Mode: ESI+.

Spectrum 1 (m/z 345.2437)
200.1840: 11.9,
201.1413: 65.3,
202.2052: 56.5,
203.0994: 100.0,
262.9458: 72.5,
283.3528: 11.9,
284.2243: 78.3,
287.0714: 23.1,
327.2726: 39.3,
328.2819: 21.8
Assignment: Best ion formula, uncertain: C22H33O3+. Some main peaks are unassigned, so the spectrum may be mixed. Retention 3.0 min.

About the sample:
Sample origin: Homo sapiens
MS platform: LTQ Orbitrap Velos
Study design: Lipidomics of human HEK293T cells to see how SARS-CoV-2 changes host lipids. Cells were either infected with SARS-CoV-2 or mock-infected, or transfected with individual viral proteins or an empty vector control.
Sample: material: cells; treatment: viral protein NSP11 plasmid; strain: HEK293T; time: 48 h
Study: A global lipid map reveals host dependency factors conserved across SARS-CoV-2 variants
